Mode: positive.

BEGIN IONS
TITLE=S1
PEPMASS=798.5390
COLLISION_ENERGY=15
86.0962 10 C5H12N+
184.0726 32
336.8730 11
348.0756 5 C15H20KNO4P+
461.5094 7 C33H65+
549.4333 5
628.3619 5
650.5285 5
651.5253 9
694.9463 6
723.1765 7
739.4647 48 C39H73KO8P+ loss of C3H9N
740.4587 15 C38H72KNO8P+ loss of C4H10
740.4720 19
741.4611 5
741.8834 5
767.1381 6
798.5381 100 C42H82KNO8P+ precursor
END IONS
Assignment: Probably PC 34:1, C42H82NO8P, as [M+K]+. This ion alone may not settle the call. Estimated probability 0.75. The spectrum may be mixed. Observed at 743 s.

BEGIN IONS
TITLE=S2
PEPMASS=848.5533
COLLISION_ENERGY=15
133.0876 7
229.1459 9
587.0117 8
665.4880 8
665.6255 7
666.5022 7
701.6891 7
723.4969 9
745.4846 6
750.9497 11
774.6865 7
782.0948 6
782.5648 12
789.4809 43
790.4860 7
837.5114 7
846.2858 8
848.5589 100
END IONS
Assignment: Composition C46H84KNO8P+; not identified further. This ion alone may not settle the call. The spectrum may be mixed. Observed at 731 s.

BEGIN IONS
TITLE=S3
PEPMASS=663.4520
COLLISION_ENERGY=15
327.0797 34
383.1391 21 C22H24O4P+
439.2018 58 C26H32O4P+
440.2055 21
445.2669 6
495.2540 20
495.2644 100 C30H40O4P+ loss of C12H24
496.2387 7
496.2663 42
529.0788 7
551.3169 25
551.3300 32 C34H48O4P+ loss of C8H16
552.3295 24
607.3874 33
607.4031 7
608.3884 21
608.4023 7
663.4514 15 C42H64O4P+ precursor
END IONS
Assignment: [M+H]+ of C42H63O4P, probably Tris(2,4-di-tert-butylphenyl)phosphate, CC(C)(C)c1ccc(OP(=O)(Oc2ccc(C(C)(C)C)cc2C(C)(C)C)Oc2ccc(C(C)(C)C)cc2C(C)(C)C)c(C(C)(C)C)c1. Likely class: Organic phosphoric acids and derivatives. Estimated probability 0.80. The spectrum may be mixed. Observed at 715 s.
Ranked candidates for C42H63O4P [M+H]+: Tris(2,4-di-tert-butylphenyl)phosphate, CC(C)(C)c1ccc(OP(=O)(Oc2ccc(C(C)(C)C)cc2C(C)(C)C)Oc2ccc(C(C)(C)C)cc2C(C)(C)C)c(C(C)(C)C)c1, p=0.80; something else, p=0.20

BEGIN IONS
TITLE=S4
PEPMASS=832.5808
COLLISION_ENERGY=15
146.9819 5 C2H5NaO4P+
184.0739 12
341.3058 6 C21H41O3+
452.7796 3
649.5129 57
650.5148 30
651.5064 4
651.5289 5
691.9081 4
773.4940 12
773.5122 30 C43H75NaO8P+ loss of C3H9N
774.5049 10 C42H74NNaO8P+ loss of C4H10
774.5206 6
775.5062 5
776.5203 4 C42H76NNaO8P+ loss of C4H8
783.2056 3
825.0416 3
832.5798 100 C46H84NNaO8P+ precursor
END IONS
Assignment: Probably PC 38:4, C46H84NO8P, as [M+Na]+. Estimated probability 0.74. The spectrum may be mixed. Observed at 728 s.

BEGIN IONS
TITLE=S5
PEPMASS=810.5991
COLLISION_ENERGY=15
86.0966 14 C5H12N+
184.0734 100 C5H15NO4P+
185.0764 6
543.1644 3
802.3494 4
810.5986 27 C46H85NO8P+ precursor
END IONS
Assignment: [M+H]+ of PC 38:4, C46H84NO8P. This scan alone may not settle the call. Estimated probability 0.91. The spectrum may be mixed. Observed at 711 s.

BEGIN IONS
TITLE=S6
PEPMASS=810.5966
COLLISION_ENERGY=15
86.0965 5 C5H12N+
184.0735 100 C5H15NO4P+
185.0769 7
810.5985 30 C46H85NO8P+ precursor
END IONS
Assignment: Ion C46H85NO8P+, likely [M+H]+ of C46H84NO8P; structure open. Likely class: Glycerophospholipids. This scan alone may not settle the call. Estimated probability 0.90. The spectrum may be mixed. Observed at 743 s.

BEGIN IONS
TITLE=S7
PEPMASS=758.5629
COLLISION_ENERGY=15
86.0969 13 C5H12N+
125.0008 10 C2H6O4P+
184.0735 100 C5H15NO4P+
185.0775 6
541.0003 7
650.0894 7
679.4341 9
713.4227 7
718.9548 11
737.7903 9
739.5705 14
746.8655 6
747.2754 10
747.8127 6
753.0071 8
756.8385 8
758.5521 17
758.5690 18 C42H81NO8P+ precursor
END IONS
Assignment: Ion C42H81NO8P+, likely [M+H]+ of C42H80NO8P; structure open. Likely class: Glycerophospholipids. Estimated probability 0.77. The spectrum may be mixed. Observed at 683 s.

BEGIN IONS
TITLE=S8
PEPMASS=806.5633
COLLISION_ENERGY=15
86.0963 12 C5H12N+
125.0015 17
184.0735 100 C5H15NO4P+
185.0736 5
186.0796 5
488.6597 5
503.8145 7
603.5284 7
625.5128 12
723.4940 4
740.2927 5
746.8615 4
749.4955 4
758.7980 8
795.7110 4
796.5249 4
796.7593 4
806.5710 23 C46H81NO8P+ precursor
END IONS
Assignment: Ion C46H81NO8P+, likely [M+H]+ of C46H80NO8P; structure open. Likely class: Glycerophospholipids. Estimated probability 0.82. The spectrum may be mixed. Observed at 741 s.

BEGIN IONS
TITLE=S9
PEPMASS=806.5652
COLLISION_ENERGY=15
86.0975 8 C5H12N+
146.9811 7
184.0738 100 C5H15NO4P+
446.7684 5
577.5307 7 C34H74O4P+
617.0194 5
625.5124 34
626.5175 9
733.0669 7
749.5020 20 C42H72NO8P+•
749.5311 5
750.5162 7
762.9000 7
769.0938 6
780.7546 6
782.5593 6
795.6387 10
806.5701 25 C46H81NO8P+ precursor
END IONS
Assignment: Ion C46H81NO8P+, likely [M+H]+ of C46H80NO8P; structure open. Likely class: Glycerophospholipids. Estimated probability 0.76. Observed at 749 s.

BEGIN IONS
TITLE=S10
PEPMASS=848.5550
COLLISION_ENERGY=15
184.0730 17
457.2750 13
594.0336 14
613.3870 13
665.4849 11
789.4816 100 C43H75KO8P+ loss of C3H9N
790.4753 40 C42H74KNO8P+ loss of C4H10
790.4993 11
791.4697 19
791.5009 16 C43H77KO8P+ loss of C3H7N
811.7184 14
831.5475 12
832.5229 12 C45H80KNO8P+ loss of CH4
833.6774 17
839.5265 15
840.5480 15
848.5450 99
848.5605 67 C46H84KNO8P+ precursor
END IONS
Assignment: Probably PC 38:4, C46H84NO8P, as [M+K]+. This ion alone may not settle the call. Estimated probability 0.84. The spectrum may be mixed. Observed at 715 s.

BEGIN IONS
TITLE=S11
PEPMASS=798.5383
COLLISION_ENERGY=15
184.0715 15
184.0768 6 C12H10NO+
343.3372 4 C25H43+
371.2454 3
372.7224 5
499.0460 5
577.5168 8 C37H69O4+
631.9311 4
659.6766 4
682.8815 4
730.2994 3
739.4656 61 C39H73KO8P+ loss of C3H9N
740.4681 31
741.4774 6
755.6291 4
756.6038 6
772.1644 8
798.5418 100 C42H82KNO8P+ precursor
END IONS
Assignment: A weak lead: PC 34:1, C42H82NO8P, [M+K]+. This ion alone may not settle the call. Estimated probability 0.69. Observed at 760 s.

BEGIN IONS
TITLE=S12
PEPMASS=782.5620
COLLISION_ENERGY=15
86.0975 8 C5H12N+
124.9996 9
146.9821 13 C2H5NaO4P+
184.0740 40
333.8937 8
519.4403 8
577.5140 27
577.5232 15
599.4973 55
600.4926 17
600.5121 8
723.2092 9
723.4927 32 C39H73NaO8P+ loss of C3H9N
724.4933 8
725.4976 9
738.4656 9
778.5085 7
782.5622 100 C42H82NNaO8P+ precursor
END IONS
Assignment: Ion C42H82NNaO8P+, likely [M+Na]+ of C42H82NO8P; structure open. Likely class: Glycerophospholipids. Estimated probability 0.76. The spectrum may be mixed. Observed at 733 s.

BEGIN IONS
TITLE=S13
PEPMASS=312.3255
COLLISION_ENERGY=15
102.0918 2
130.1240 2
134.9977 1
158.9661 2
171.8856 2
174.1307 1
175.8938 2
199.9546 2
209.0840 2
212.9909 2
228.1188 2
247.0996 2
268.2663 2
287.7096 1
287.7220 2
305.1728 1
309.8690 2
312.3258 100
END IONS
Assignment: Composition C20H42NO+; not identified further. This scan alone may not settle the call. Observed at 677 s.

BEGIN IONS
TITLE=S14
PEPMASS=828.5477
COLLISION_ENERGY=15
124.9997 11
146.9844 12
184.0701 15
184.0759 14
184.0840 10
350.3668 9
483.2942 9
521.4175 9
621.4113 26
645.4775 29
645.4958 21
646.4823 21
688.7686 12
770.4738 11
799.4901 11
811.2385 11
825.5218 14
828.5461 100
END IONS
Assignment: Best ion formula, uncertain: C46H80NNaO8P+. This scan alone may not settle the call. The spectrum may be mixed. Observed at 745 s.

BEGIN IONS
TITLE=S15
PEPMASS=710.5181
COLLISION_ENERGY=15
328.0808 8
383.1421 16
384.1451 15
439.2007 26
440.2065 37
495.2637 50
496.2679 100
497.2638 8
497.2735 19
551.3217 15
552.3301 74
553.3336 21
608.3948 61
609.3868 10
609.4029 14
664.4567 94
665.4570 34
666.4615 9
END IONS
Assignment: Ranked ion formulas (unconfirmed): C40H72NO9+ (74% of fragment height). The spectrum may be mixed. Observed at 701 s.

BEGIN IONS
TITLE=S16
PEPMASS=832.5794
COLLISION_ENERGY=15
146.9812 13 C2H5NaO4P+
184.0730 25
417.2552 12
459.9542 15
517.5735 24 C37H73+
570.6899 13
649.5169 86
650.5067 23
651.5237 13
652.5998 14
698.4080 17
714.4611 11
773.5079 15 C43H75NaO8P+ loss of C3H9N
774.5131 14 C43H76NaO8P+•
775.5069 13
777.9971 14
821.6652 21
832.5783 100 C46H84NNaO8P+ precursor
END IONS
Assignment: A weak lead: PC O-38:5;O, C46H84NO8P, [M+Na]+. This scan alone may not settle the call. Estimated probability 0.69. The spectrum may be mixed. Observed at 753 s.

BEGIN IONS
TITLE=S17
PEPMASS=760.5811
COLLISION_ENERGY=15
86.0962 8 C5H12N+
125.0004 10 C2H6O4P+
184.0737 100 C5H15NO4P+
185.0786 7
551.6917 3
599.1199 3
641.4164 4
703.6967 4
731.1170 3
760.5706 5
760.5914 7 C42H83NO8P+ precursor
END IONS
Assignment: Ion C42H83NO8P+, likely [M+H]+ of C42H82NO8P; structure open. Likely class: Glycerophospholipids. This scan alone may not settle the call. Estimated probability 0.87. The spectrum may be mixed. Observed at 732 s.

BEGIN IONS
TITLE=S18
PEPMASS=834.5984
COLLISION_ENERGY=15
86.0972 6 C5H12N+
124.9978 8
184.0732 100 C5H15NO4P+
185.0752 5
293.1479 3
308.6876 5
373.9977 3
580.3689 3
589.6178 5
590.1124 3
644.1386 4
743.2964 3
774.5804 4
775.5201 4
776.6026 3
809.1752 4
819.9180 3
834.5979 37 C48H85NO8P+ precursor
END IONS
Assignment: Ion C48H85NO8P+, likely [M+H]+ of C48H84NO8P; structure open. Likely class: Glycerophospholipids. Estimated probability 0.81. The spectrum may be mixed. Observed at 672 s.

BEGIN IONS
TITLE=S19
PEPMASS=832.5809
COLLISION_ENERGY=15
86.0966 8 C5H12N+
146.9826 8 C2H5NaO4P+
184.0736 45
185.0772 4
341.3037 5 C21H41O3+
519.3150 6
523.3334 7
611.0511 4
633.5877 6
649.5129 74
650.5175 33
752.4828 4
773.5060 39 C43H75NaO8P+ loss of C3H9N
774.5071 11
774.5239 6
796.5344 5
808.8408 4
832.5817 100 C46H84NNaO8P+ precursor
END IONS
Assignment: Best ion formula, uncertain: C46H84NNaO8P+. Likely class: Glycerophospholipids. Estimated probability 0.61. The spectrum may be mixed. Observed at 712 s.

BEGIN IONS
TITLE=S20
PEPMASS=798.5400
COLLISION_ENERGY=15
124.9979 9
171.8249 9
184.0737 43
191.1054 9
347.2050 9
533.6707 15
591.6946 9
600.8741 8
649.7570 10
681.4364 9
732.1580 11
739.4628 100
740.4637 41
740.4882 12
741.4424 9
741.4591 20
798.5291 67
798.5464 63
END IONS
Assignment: Best ion formula, uncertain: C42H82KNO8P+. This ion alone may not settle the call. The spectrum may be mixed. Observed at 738 s.

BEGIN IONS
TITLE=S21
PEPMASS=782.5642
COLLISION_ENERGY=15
86.0972 3 C5H12N+
146.9820 11 C2H5NaO4P+
184.0711 22
184.0757 24 C12H10NO+
185.0750 3
577.5166 18
578.5133 4
578.5285 3
599.4981 35
600.4969 12 C36H67NNaO4+ loss of C6H15O4P
600.5114 6
601.5072 4
673.5605 3
706.7622 3
723.4880 23
723.5065 5
724.4943 16 C38H72NNaO8P+ loss of C4H10
782.5637 100 C42H82NNaO8P+ precursor
END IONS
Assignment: Ion C42H82NNaO8P+, likely [M+Na]+ of C42H82NO8P; structure open. Likely class: Glycerophospholipids. Estimated probability 0.76. Observed at 748 s.

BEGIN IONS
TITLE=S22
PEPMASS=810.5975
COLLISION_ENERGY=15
86.0971 8 C5H12N+
125.0007 9 C2H6O4P+
184.0736 100 C5H15NO4P+
774.8562 3
810.5951 29 C46H85NO8P+ precursor
END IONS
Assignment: Ion C46H85NO8P+, likely [M+H]+ of C46H84NO8P; structure open. Likely class: Glycerophospholipids. This scan alone may not settle the call. Estimated probability 0.75. The spectrum may be mixed. Observed at 734 s.

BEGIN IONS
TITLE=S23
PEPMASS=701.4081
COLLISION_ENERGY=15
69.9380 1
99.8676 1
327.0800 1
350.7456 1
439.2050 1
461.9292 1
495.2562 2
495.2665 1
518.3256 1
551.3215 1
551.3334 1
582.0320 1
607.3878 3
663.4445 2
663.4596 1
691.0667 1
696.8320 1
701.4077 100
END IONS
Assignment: Best ion formula, uncertain: C42H63KO4P+. This ion alone may not settle the call. Observed at 702 s.

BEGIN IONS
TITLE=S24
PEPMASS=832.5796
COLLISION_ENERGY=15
104.1079 6 C5H14NO+
146.9803 12
166.0390 11
184.0713 14
184.0758 13 C12H10NO+
529.2293 6
537.2836 6 C26H45NNaO7P+•
595.9698 7
649.5121 52
650.5049 14
650.5248 21
696.0833 7
772.4879 6
773.5067 34 C43H75NaO8P+ loss of C3H9N
774.5029 12 C42H74NNaO8P+ loss of C4H10
776.5845 15
790.0274 6
832.5784 100 C46H84NNaO8P+ precursor
END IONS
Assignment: Best ion formula, uncertain: C46H84NNaO8P+. Likely class: Glycerophospholipids. Estimated probability 0.59. The spectrum may be mixed. Observed at 744 s.

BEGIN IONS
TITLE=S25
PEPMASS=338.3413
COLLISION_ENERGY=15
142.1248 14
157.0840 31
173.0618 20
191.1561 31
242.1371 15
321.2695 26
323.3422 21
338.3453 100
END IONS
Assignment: Composition C22H44NO+; not identified further. This scan alone may not settle the call. Much of the strong signal is not assigned to this ion. Observed at 676 s.

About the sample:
Instrument: Waters SYNAPT G2-S
